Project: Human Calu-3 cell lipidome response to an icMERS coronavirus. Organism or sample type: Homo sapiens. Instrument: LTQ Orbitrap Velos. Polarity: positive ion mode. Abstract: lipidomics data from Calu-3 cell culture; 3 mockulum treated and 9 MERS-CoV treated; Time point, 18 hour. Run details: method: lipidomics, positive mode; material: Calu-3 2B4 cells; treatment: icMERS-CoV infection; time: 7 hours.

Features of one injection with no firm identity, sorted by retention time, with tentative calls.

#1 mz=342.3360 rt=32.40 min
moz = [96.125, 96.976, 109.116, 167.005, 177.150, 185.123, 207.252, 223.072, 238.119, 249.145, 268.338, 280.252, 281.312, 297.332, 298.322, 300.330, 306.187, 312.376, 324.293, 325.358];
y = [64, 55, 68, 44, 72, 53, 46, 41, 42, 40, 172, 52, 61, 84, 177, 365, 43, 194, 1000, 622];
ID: Ion formula probably C21H44NO2+. Some main peaks are unassigned, so the spectrum may be mixed.

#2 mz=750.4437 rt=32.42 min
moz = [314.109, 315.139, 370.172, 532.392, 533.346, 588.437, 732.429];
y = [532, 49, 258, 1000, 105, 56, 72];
assignment = ["C25H14+•", "C22H19O2+", "C29H22+•", "", "", "", ""]
ID: Ion C44H61N3NaO6+, likely [M+Na]+ of C44H61N3O6; structure open. A better scan would help confirm this.
Ranked candidates for C44H61N3O6 [M+Na]+: CC(C)(C)c1cc(Cn2c(=O)n(Cc3cc(C(C)(C)C)c(O)c(C(C)(C)C)c3)c(=O)n(Cc3cc(C(C)(C)C)c(O)c(C(C)(C)C)c3)c2=O)ccc1O, p=17% | none of these, p=83%

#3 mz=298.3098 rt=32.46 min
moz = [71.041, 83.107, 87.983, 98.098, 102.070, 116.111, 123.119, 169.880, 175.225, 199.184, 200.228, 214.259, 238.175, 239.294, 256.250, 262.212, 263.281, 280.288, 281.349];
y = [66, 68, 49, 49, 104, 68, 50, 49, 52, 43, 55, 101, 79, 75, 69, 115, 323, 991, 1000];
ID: Ion formula probably C19H40NO+. Some main peaks are unassigned, so the spectrum may be mixed.

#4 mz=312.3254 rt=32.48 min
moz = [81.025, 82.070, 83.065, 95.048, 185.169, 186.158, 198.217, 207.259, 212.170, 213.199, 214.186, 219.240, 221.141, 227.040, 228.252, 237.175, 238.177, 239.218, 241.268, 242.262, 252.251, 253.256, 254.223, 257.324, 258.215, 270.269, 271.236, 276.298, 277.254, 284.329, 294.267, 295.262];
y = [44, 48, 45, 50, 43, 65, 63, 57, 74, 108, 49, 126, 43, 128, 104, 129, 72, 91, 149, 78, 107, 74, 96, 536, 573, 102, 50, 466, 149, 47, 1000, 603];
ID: Ion formula probably C20H42NO+. Some main peaks are unassigned, so the spectrum may be mixed.

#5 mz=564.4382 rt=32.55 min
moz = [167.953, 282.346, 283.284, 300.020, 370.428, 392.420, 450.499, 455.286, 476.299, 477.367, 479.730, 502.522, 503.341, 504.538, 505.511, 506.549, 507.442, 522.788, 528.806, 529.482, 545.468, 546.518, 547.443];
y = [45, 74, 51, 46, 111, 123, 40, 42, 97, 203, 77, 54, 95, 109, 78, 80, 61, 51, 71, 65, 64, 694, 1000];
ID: Ion formula C30H63NO6P+; adduct and structure open. A better scan would help confirm this. Some main peaks are unassigned, so the spectrum may be mixed.

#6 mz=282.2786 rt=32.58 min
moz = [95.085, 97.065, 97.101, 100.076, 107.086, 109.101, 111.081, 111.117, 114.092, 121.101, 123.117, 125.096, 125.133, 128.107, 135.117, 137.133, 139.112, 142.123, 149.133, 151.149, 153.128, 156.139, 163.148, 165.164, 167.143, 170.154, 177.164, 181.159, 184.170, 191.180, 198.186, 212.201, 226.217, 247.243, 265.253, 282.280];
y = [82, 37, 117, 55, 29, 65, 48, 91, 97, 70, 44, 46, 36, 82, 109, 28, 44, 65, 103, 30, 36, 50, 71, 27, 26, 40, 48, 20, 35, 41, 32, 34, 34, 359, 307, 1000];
assignment = ["C7H11+", "C6H9O+", "C7H13+", "C5H10NO+", "C8H11+", "C8H13+", "C7H11O+", "C8H15+", "C6H12NO+", "C9H13+", "C9H15+", "C8H13O+", "C9H17+", "C7H14NO+", "C10H15+", "C10H17+", "C9H15O+", "C8H16NO+", "C11H17+", "C11H19+", "C10H17O+", "C9H18NO+", "", "C12H21+", "C11H19O+", "C10H20NO+", "", "C12H21O+", "C11H22NO+ loss of C7H14", "", "C12H24NO+ loss of C6H12", "C13H26NO+ loss of C5H10", "C14H28NO+ loss of C4H8", "C18H31+ loss of H2O + NH3", "C18H33O+ loss of NH3", "C18H36NO+ precursor"]
ID: Tentatively the lipid FA 18:1 amide (C18H35NO, [M+H]+).

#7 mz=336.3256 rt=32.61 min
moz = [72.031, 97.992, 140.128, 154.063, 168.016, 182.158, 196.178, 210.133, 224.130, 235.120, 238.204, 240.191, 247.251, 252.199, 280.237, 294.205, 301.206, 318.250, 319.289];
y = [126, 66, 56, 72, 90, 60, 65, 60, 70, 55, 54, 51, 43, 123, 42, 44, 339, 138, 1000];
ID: Ion formula probably C22H42NO+. A better scan would help confirm this.

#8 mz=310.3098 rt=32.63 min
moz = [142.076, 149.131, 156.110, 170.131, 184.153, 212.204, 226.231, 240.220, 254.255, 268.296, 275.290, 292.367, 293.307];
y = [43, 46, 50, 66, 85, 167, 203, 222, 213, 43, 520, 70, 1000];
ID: Ion formula probably C20H40NO+.

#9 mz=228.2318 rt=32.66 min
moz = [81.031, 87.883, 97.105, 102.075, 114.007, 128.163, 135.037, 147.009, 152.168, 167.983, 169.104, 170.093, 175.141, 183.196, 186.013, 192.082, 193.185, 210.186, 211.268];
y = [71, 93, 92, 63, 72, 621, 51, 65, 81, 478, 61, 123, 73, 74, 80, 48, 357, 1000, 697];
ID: Ion formula probably C14H30NO+. A better scan would help confirm this. Some main peaks are unassigned, so the spectrum may be mixed.

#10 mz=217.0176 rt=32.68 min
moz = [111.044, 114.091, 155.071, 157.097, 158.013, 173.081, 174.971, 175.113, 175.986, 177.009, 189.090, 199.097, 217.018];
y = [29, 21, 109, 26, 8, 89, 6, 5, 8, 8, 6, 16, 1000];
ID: No confident match or formula.

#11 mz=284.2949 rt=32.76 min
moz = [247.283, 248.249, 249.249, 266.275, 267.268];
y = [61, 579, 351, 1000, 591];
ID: Ion formula probably C18H38NO+. Some main peaks are unassigned, so the spectrum may be mixed.

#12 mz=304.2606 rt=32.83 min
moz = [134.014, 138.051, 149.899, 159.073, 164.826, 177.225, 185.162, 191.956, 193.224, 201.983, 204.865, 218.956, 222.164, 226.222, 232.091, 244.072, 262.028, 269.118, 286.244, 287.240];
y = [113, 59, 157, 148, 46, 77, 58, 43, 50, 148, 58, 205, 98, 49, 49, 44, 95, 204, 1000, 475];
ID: Ion formula probably C18H35NNaO+. Another ion of the same compound would help confirm this. Some main peaks are unassigned, so the spectrum may be mixed.

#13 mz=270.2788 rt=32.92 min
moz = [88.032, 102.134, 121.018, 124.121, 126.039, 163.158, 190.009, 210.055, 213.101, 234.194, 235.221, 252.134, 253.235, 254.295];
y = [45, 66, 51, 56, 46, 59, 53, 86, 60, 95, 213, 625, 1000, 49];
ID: Ion formula probably C17H36NO+. A better scan would help confirm this. Some main peaks are unassigned, so the spectrum may be mixed.

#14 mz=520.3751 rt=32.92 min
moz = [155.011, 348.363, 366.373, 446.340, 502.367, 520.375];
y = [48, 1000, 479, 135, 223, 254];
assignment = ["C3H8O5P+", "C24H46N+", "C24H48NO+", "C24H49NO4P+ loss of C3H6O2", "C27H53NO5P+ loss of H2O", "C27H55NO6P+ precursor"]
ID: Probably LPC O-19:2, C27H54NO6P, as [M+H]+.

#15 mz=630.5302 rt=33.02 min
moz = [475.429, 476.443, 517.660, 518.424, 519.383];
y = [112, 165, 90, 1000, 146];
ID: Reads as inorganic or metal-containing ion. A better scan would help confirm this.

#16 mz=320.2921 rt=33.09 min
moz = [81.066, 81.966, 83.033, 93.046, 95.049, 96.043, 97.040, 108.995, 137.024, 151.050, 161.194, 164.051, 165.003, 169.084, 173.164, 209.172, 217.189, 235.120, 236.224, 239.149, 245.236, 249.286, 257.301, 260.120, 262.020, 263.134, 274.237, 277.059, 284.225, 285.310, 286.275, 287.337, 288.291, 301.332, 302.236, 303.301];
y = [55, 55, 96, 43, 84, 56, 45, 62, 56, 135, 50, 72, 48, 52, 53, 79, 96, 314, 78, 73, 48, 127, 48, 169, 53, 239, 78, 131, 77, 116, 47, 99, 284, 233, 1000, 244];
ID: Ion formula probably C19H39NNaO+. Another ion of the same compound would help confirm this. Some main peaks are unassigned, so the spectrum may be mixed.
